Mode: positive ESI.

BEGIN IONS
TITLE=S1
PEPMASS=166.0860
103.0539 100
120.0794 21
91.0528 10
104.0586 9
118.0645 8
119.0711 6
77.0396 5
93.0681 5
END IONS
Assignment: [M+H]+ of C9H11NO2; best candidate, uncertain: Phenylalanine, NC(Cc1ccccc1)C(=O)O. It comes off at 61 s.
Peaks:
- 120.0794 C8H10N+ (CH2O2 lost)
- 118.0645 C8H8N+ (CH4O2 lost)
- 103.0539 C8H7+ (CH5NO2 lost)
- 91.0528 C7H7+ (C2H5NO2 lost)
- 77.0396 C6H5+ (C3H7NO2 lost)
Possible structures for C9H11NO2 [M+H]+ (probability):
- 68% Phenylalanine, NC(Cc1ccccc1)C(=O)O
- 32% none of these

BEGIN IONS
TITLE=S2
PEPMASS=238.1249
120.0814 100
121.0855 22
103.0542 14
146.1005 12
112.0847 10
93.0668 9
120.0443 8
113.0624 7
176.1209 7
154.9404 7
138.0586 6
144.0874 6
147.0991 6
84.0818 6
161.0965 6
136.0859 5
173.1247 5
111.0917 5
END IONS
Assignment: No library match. Candidate ion formulas, none certain: C13H20NOS+, score 0.16. Low-mass fragments fit 120.0814 C8H10N+, 103.0542 C8H7+, 84.0818 C5H10N+. It comes off at 83 s.

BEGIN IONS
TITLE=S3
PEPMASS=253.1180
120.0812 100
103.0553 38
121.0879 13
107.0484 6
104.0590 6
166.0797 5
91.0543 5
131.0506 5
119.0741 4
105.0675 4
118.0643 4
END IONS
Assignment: [M+H]+ of C12H16N2O4; probably H-Phe-Ser-OH, NC(Cc1ccccc1)C(=O)NC(CO)C(=O)O or a near isomer. Likely class: Carboxylic acids and derivatives. It comes off at 107 s.
Peaks:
- 120.0812 C8H10N+
- 118.0643 C8H8N+
- 107.0484 C7H7O+
- 103.0553 C8H7+
- 91.0543 C7H7+
Possible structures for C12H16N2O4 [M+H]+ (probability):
- 72% H-Phe-Ser-OH, NC(Cc1ccccc1)C(=O)NC(CO)C(=O)O
- 28% none of these

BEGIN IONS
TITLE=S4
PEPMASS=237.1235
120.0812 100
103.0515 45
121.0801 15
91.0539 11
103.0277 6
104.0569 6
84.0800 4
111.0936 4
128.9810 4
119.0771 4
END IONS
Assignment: Ion C12H17N2O3+, likely [M+H]+ of C12H16N2O3; structure open. Likely class: Carboxylic acids and derivatives. This scan alone may not settle the call. It comes off at 129 s.
Peaks:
- 120.0812 C8H10N+
- 91.0539 C7H7+
- 84.0800 C5H10N+

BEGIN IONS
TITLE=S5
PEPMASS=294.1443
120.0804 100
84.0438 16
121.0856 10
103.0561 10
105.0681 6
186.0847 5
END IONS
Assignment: [M+H]+ of C14H19N3O4; a weak lead is Gln-Phe, NC(=O)CCC(N)C(=O)NC(Cc1ccccc1)C(=O)O or something close to it. Likely class: Carboxylic acids and derivatives. It comes off at 131 s.
Peaks:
- 120.0804 C8H10N+
- 84.0438 C4H6NO+
Possible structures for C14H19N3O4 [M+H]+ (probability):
- 66% Gln-Phe, NC(=O)CCC(N)C(=O)NC(Cc1ccccc1)C(=O)O
- 34% none of these

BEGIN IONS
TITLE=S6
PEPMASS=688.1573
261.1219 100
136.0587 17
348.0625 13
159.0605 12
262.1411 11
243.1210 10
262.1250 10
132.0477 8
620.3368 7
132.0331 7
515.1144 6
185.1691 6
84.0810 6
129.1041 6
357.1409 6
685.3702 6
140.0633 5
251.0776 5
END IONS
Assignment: [M+H]+ of C21H35N7O13P2S; best candidate, uncertain: 3'-Dephosphocoenzyme A, CC(C)(COP(=O)(O)OP(=O)(O)OCC1OC(n2cnc3c(N)ncnc32)C(O)C1O)C(O)C(=O)NCCC(=O)NCCS. Likely class: Purine nucleotides. It comes off at 146 s.
Peaks:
- 132.0477 C5H10NOS+
- 84.0810 C5H10N+
Possible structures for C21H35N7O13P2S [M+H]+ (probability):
- 58% 3'-Dephosphocoenzyme A, CC(C)(COP(=O)(O)OP(=O)(O)OCC1OC(n2cnc3c(N)ncnc32)C(O)C1O)C(O)C(=O)NCCC(=O)NCCS
- 42% none of these

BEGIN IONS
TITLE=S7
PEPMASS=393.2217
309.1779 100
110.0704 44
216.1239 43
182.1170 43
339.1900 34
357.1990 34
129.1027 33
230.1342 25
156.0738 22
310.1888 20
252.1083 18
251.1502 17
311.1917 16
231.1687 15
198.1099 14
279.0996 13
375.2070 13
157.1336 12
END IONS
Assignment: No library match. No formula scored well. Losses from the precursor: 2 H2O to 357.1990, 3 H2O to 339.1900, C6H10O5 to 231.1687. It comes off at 152 s.

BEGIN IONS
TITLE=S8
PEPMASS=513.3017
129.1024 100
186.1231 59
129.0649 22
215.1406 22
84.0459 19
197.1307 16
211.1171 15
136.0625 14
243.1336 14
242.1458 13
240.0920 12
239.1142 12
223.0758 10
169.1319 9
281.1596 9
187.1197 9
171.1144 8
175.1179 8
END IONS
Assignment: Ion C23H41N6O7+, likely [M+H]+ of C23H40N6O7; structure open. This scan alone may not settle the call. It comes off at 152 s.
Peaks:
- 242.1458 C6H20N5O5+
- 240.0920 C5H14N5O6+
- 239.1142 C10H15N4O3+
- 223.0758 C15H11O2+
- 197.1307 C15H17+
- 186.1231 C8H16N3O2+
- 175.1179 C6H15N4O2+
- 129.1024 C6H13N2O+
- 129.0649 C5H9N2O2+
Possible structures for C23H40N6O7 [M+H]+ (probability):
- 10% CC(=O)NC(C)C(=O)NCC(=O)NC(CCCCN)C(=O)N1CCCC1C(=O)NC(C(=O)O)C(C)C (in silico)
- 90% none of these

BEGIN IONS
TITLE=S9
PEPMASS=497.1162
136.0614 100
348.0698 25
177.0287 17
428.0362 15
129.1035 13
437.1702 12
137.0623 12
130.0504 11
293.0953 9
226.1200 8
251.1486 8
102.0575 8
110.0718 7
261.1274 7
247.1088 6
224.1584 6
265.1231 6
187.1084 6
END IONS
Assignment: [M+H]+ of C18H21N6O9P; best candidate, uncertain: 2-Amino-3-hydroxy-4-methylbenzoyl-AMP, Cc1ccc(C(=O)OP(=O)(O)OCC2OC(n3cnc4c(N)ncnc43)C(O)C2O)c(N)c1O. This scan alone may not settle the call. It comes off at 153 s.
Peaks:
- 251.1486 C12H19N4O2+
- 187.1084 C8H15N2O3+
- 130.0504 C5H8NO3+
Possible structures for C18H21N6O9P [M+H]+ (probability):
- 50% 2-Amino-3-hydroxy-4-methylbenzoyl-AMP, Cc1ccc(C(=O)OP(=O)(O)OCC2OC(n3cnc4c(N)ncnc43)C(O)C2O)c(N)c1O
- 50% none of these

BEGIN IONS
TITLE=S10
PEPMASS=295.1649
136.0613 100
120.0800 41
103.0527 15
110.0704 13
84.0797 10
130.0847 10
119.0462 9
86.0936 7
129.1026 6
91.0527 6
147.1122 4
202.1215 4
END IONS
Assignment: Ion C15H23N2O4+, likely [M+H]+ of C15H22N2O4; structure open. Likely class: Carboxylic acids and derivatives. This scan alone may not settle the call. It comes off at 156 s.
Peaks:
- 202.1215 C13H16NO+ (C2H7NO3 lost)
- 147.1122 C6H15N2O2+
- 136.0613 C4H10NO4+
- 130.0847 C6H12NO2+
- 129.1026 C6H13N2O+
- 120.0800 C8H10N+
- 119.0462 C3H7N2O3+
- 103.0527 C8H7+
- 91.0527 C7H7+
- 84.0797 C5H10N+
Possible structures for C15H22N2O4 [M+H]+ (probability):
- 8% H-Leu-Tyr-OH, CC(C)CC(N)C(=O)NC(Cc1ccc(O)cc1)C(=O)O
- 6% 2-(6-aminohexanoylamino)-3-(4-hydroxyphenyl)propanoic acid, NCCCCCC(=O)NC(Cc1ccc(O)cc1)C(=O)O
- 4% Ile-Tyr, CCC(C)C(N)C(=O)NC(Cc1ccc(O)cc1)C(=O)O
- 82% none of these

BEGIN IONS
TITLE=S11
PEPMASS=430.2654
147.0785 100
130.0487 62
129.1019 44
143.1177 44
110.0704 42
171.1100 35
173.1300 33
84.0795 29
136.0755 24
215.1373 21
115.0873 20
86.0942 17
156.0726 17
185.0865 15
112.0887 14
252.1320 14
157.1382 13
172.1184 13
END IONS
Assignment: Ion C19H36N5O6+, likely [M+H]+ of C19H35N5O6; structure open. This scan alone may not settle the call. It comes off at 157 s.
Peaks:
- 252.1320 C12H18N3O3+
- 215.1373 C10H19N2O3+
- 172.1184 C6H14N5O+
- 143.1177 C7H15N2O+
- 136.0755 C8H10NO+
- 130.0487 C5H8NO3+
- 129.1019 C6H13N2O+
- 115.0873 C5H11N2O+
- 110.0704 C5H8N3+
- 84.0795 C5H10N+

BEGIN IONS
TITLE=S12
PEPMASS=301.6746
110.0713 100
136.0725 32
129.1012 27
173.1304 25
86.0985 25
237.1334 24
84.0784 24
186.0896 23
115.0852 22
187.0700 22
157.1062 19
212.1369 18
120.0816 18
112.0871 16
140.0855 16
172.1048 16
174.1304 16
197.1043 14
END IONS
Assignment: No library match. No formula scored well. It comes off at 157 s.

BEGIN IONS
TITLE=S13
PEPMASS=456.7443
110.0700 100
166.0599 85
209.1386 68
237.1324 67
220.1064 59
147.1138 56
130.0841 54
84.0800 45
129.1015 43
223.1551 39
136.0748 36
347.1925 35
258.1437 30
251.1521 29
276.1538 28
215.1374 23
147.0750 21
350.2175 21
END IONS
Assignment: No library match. No formula scored well. Low-mass fragments fit 147.0750 C5H11N2O3+, 84.0800 C5H10N+. It comes off at 159 s.

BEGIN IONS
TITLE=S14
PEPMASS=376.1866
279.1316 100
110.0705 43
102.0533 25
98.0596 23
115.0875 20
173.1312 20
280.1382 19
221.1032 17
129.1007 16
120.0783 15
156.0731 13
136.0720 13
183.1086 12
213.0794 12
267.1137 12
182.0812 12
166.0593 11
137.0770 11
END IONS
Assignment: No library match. No formula scored well. Low-mass fragments fit 115.0875 C5H11N2O+, 102.0533 C4H8NO2+. It comes off at 160 s.

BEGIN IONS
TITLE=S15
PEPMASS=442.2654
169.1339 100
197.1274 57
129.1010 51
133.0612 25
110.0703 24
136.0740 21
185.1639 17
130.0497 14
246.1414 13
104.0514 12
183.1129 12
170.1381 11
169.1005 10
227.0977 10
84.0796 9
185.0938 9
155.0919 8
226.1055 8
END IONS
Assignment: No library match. No formula scored well. Low-mass fragments fit 130.0497 C5H8NO3+, 84.0796 C5H10N+. It comes off at 160 s.

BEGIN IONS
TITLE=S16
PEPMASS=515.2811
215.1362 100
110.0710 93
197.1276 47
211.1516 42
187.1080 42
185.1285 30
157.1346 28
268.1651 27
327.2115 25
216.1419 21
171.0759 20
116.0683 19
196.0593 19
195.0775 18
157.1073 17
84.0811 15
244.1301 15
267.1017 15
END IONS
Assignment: Ion formula probably C25H40N4NaO6+. This spectrum alone may not be enough to confirm it. It comes off at 162 s.
Peaks:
- 327.2115 C16H32NaO5+
- 267.1017 C17H15O3+
- 215.1362 C8H20N2NaO3+
- 211.1516 C8H20N4NaO+
- 197.1276 C10H17N2O2+
- 171.0759 C7H11N2O3+
- 157.1346 C8H17N2O+
- 157.1073 C6H13N4O+
- 110.0710 C5H8N3+
- 84.0811 C5H10N+

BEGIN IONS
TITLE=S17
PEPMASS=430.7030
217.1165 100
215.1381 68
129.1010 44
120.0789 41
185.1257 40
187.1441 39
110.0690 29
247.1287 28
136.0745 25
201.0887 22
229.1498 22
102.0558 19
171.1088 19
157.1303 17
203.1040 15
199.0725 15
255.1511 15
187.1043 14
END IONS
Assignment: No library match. No formula scored well. Low-mass fragments fit 102.0558 C4H8NO2+. It comes off at 163 s.

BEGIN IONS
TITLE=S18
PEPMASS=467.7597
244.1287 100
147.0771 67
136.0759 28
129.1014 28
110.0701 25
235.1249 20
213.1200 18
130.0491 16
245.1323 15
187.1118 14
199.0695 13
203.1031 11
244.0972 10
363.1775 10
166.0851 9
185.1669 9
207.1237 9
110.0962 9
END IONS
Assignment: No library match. No formula scored well. Low-mass fragments fit 110.0962 C7H12N+. It comes off at 168 s.

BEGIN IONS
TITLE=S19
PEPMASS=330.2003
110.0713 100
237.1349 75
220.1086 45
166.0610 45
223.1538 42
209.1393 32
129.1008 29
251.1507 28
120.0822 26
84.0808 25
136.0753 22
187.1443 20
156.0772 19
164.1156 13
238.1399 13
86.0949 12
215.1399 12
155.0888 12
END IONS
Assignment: Ion formula probably C15H28N3O5+. This spectrum alone may not be enough to confirm it. It comes off at 168 s.
Peaks:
- 223.1538 C10H23O5+
- 215.1399 C10H19N2O3+
- 209.1393 C9H21O5+
- 187.1443 C9H19N2O2+
- 166.0610 C7H8N3O2+
- 156.0772 C6H10N3O2+
- 136.0753 C8H10NO+
- 129.1008 C6H13N2O+
- 110.0713 C5H8N3+
- 86.0949 C5H12N+
- 84.0808 C5H10N+

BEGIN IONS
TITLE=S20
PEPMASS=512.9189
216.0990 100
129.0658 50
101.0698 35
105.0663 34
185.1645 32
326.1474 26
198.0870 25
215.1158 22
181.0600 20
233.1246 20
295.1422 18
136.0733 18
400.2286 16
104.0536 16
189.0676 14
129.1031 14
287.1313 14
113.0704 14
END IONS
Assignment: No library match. No formula scored well. Low-mass fragments fit 129.1031 C6H13N2O+, 101.0698 C4H9N2O+. It comes off at 168 s.

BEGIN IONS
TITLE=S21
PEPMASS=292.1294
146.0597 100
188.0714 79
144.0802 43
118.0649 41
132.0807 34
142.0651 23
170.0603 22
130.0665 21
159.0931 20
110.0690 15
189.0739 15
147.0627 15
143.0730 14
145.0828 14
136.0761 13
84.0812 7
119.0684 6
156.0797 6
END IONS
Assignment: [M+H]+ of C14H17N3O4; a weak lead is NC(CO)C(=O)NC(Cc1c[nH]c2ccccc12)C(=O)O or something close to it. Likely class: Carboxylic acids and derivatives. It comes off at 168 s.
Peaks:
- 188.0714 C11H10NO2+
- 170.0603 C11H8NO+
- 156.0797 C11H10N+
- 146.0597 C9H8NO+
- 144.0802 C10H10N+
- 142.0651 C10H8N+
- 136.0761 C8H10NO+
- 132.0807 C9H10N+
- 118.0649 C8H8N+
- 84.0812 C5H10N+
Possible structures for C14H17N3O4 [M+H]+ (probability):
- 64% NC(CO)C(=O)NC(Cc1c[nH]c2ccccc12)C(=O)O
- 36% none of these

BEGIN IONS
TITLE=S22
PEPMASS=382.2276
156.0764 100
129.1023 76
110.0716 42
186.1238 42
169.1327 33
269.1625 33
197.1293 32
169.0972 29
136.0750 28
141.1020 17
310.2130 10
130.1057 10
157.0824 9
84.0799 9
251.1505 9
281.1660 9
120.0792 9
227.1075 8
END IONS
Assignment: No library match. No formula scored well. Low-mass fragments fit 84.0799 C5H10N+. It comes off at 169 s.

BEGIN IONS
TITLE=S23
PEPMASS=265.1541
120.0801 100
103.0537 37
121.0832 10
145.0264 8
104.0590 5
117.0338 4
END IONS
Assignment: [M+H]+ of C14H20N2O3; probably Phenylalanylvaline, CC(C)C(NC(=O)C(N)Cc1ccccc1)C(=O)O or a near isomer. Likely class: Carboxylic acids and derivatives. It comes off at 174 s.
Peaks:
- 120.0801 C8H10N+
- 117.0338 C8H5O+
- 103.0537 C8H7+
Possible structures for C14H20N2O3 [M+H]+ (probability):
- 74% Phenylalanylvaline, CC(C)C(NC(=O)C(N)Cc1ccccc1)C(=O)O
- 26% none of these

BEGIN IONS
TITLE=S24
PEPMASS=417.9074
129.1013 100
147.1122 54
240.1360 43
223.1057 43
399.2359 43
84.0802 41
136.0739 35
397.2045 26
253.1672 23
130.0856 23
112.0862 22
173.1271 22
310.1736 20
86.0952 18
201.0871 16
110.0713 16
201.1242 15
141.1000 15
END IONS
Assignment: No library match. No formula scored well. Low-mass fragments fit 86.0952 C5H12N+, 84.0802 C5H10N+. It comes off at 175 s.

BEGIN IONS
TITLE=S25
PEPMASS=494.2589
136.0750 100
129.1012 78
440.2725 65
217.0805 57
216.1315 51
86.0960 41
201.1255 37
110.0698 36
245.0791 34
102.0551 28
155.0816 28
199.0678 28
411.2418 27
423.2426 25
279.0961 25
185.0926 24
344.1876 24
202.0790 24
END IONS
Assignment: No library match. No formula scored well. Low-mass fragments fit 102.0551 C4H8NO2+, 86.0960 C5H12N+. It comes off at 175 s.

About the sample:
Source: Mus musculus
Acquired on: maXis
Study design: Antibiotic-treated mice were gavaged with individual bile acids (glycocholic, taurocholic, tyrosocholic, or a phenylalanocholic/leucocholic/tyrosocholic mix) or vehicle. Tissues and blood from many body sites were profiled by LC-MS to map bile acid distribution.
Treatment: gavage of Taurocholic acid
Material: stomach
Background: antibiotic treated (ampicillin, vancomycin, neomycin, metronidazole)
Extract: methanol-water (7:3)
Method: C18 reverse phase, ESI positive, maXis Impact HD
Health: healthy
Title: Antibiotic Mice All Tissue
Keywords: Antibiotics, Bile Acids, Mice tissue
